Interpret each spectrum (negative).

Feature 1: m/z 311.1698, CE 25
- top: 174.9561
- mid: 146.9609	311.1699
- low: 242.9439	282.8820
Tentative composition C17H27O3S-. The call may need more than this one scan. Some main peaks are unassigned, so the spectrum may be mixed. The spectrum may be mixed. RT = 2.3 min

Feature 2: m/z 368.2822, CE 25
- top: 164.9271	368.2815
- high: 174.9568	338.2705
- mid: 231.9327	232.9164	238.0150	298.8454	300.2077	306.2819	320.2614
Ion C21H38NO4-, likely [M-H]- of C21H39NO4; structure open. Some main peaks are unassigned, so the spectrum may be mixed. RT = 2.2 min

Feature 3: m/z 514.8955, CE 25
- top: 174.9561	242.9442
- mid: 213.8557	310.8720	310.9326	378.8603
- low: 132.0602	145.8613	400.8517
Reads as inorganic or metal-containing ion. RT = 2.2 min

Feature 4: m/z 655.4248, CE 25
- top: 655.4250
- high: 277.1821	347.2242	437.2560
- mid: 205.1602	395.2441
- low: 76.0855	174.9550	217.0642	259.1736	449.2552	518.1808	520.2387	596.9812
[M-H]- of C39H60O8; best candidate, uncertain: CC(C)(C)c1cc(CCC(=O)OCC(CO)(CO)COC(=O)CCc2cc(C(C)(C)C)c(O)c(C(C)(C)C)c2)cc(C(C)(C)C)c1O. RT = 2.2 min.
Structure candidates for C39H60O8 [M-H]-, most likely first: CC(C)(C)c1cc(CCC(=O)OCC(CO)(CO)COC(=O)CCc2cc(C(C)(C)C)c(O)c(C(C)(C)C)c2)cc(C(C)(C)C)c1O 0.64 | not listed 0.36
Peak formulas, by exact mass: 205.1602: C14H21O- | 277.1821: C17H25O3- | 347.2242: C21H31O4- | 395.2441: C22H35O6- | 437.2560: C24H37O7- | 449.2552: C25H37O7- | 655.4250: C39H59O8- (precursor)

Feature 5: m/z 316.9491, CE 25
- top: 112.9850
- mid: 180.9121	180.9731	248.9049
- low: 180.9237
Reads as inorganic or metal-containing ion. RT = 2.3 min

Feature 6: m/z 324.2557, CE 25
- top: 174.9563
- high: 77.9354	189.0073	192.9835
Tentative composition C19H34NO3-. Some main peaks are unassigned, so the spectrum may be mixed. RT = 2.3 min

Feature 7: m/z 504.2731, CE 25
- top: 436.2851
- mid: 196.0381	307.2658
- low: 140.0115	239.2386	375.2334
Likely the lipid LPE O-16:1 (C21H44NO6P, [M-H+HCOONa]-). Another ion of the same compound would help confirm this. RT = 2.2 min.
Peak formulas, by exact mass: 307.2658: C20H35O2- | 436.2851: C21H43NO6P-

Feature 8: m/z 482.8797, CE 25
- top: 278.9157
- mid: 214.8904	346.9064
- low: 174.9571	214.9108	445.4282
Reads as inorganic or metal-containing ion. RT = 2.2 min

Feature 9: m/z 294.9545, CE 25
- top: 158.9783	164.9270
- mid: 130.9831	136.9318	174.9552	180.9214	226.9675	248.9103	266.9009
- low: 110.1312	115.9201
Reads as inorganic or metal-containing ion. The spectrum may be mixed. RT = 2.2 min

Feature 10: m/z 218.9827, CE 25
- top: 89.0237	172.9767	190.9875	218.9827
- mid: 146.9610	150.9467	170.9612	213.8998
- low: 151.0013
Reads as inorganic or metal-containing ion. RT = 2.3 min

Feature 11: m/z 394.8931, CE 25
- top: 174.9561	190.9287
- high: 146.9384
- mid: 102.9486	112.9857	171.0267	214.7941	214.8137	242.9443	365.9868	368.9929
Reads as inorganic or metal-containing ion. RT = 2.3 min

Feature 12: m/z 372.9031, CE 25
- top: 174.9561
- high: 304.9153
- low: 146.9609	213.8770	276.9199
Reads as inorganic or metal-containing ion. RT = 2.3 min

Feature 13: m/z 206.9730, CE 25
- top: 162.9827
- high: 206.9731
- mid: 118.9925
Reads as inorganic or metal-containing ion. A better scan would help confirm this. RT = 2.2 min

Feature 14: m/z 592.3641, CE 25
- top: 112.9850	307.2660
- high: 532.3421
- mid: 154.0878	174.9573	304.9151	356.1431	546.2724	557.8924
Ion formula C29H55NO9P-; adduct and structure open. The spectrum may be mixed. RT = 2.1 min.
Peak formulas, by exact mass: 154.0878: C8H12NO2- | 307.2660: C20H35O2- | 532.3421: C27H51NO7P-

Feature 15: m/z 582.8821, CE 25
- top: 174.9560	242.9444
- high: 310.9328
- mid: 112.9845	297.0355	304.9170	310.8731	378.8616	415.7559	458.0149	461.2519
Reads as inorganic or metal-containing ion. RT = 2.2 min

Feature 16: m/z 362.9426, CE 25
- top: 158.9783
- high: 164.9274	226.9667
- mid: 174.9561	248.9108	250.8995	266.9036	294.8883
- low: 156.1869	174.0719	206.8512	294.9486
Reads as inorganic or metal-containing ion. The spectrum may be mixed. RT = 2.2 min

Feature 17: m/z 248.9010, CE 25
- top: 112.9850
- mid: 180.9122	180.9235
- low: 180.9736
Reads as inorganic or metal-containing ion. The spectrum may be mixed. RT = 2.2 min

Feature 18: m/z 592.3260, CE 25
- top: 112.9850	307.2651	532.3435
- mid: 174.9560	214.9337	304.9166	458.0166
Tentative composition C26H52NNaO10P-. Another ion of the same compound would help confirm this. RT = 2.1 min

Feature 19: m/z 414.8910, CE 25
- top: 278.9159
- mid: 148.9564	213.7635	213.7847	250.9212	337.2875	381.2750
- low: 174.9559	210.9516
Reads as inorganic or metal-containing ion. RT = 2.2 min

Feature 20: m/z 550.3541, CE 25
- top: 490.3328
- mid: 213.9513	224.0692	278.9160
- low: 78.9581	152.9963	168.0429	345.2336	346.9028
Tentatively the lipid LPC O-18:2 (C26H52NO6P, [M+HCOO]-). RT = 2.2 min.
Peak formulas, by exact mass: 168.0429: C4H11NO4P- | 224.0692: C7H15NO5P- | 490.3328: C25H49NO6P-

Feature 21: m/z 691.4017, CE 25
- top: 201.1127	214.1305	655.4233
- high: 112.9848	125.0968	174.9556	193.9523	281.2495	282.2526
Ion formula C39H60ClO8-; adduct and structure open. Another ion of the same compound would help confirm this. RT = 2.2 min

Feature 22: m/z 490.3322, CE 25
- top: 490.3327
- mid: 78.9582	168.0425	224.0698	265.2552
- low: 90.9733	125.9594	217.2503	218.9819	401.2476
Tentative composition C25H49NO6P-. Another ion of the same compound would help confirm this. RT = 2.2 min.
Peak formulas, by exact mass: 224.0698: C7H15NO5P- | 265.2552: C18H33O- | 401.2476: C21H38O5P- | 490.3327: C25H49NO6P- (precursor)

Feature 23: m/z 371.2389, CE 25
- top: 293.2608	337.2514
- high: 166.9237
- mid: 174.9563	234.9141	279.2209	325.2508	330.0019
Ion C19H35N2O3S-, likely [M-H]- of C19H36N2O3S; structure open. RT = 2.1 min.
Peak formulas, by exact mass: 293.2608: C18H33N2O- | 325.2508: C18H33N2O3- | 337.2514: C19H33N2O3-

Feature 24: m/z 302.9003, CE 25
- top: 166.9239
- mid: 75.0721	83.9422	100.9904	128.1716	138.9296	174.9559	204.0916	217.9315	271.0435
Likely copper adduct ion: CuC4H4N2O8S-. RT = 2.2 min

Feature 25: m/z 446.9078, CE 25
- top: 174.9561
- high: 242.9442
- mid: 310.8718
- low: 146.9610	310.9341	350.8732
Reads as inorganic or metal-containing ion. RT = 2.3 min

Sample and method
Source: Homo sapiens
Instrument: ABI Sciex 6600 TripleTOF
Genotype: wild type
Strain: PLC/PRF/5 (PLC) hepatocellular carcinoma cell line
Material: Cultured cells
Run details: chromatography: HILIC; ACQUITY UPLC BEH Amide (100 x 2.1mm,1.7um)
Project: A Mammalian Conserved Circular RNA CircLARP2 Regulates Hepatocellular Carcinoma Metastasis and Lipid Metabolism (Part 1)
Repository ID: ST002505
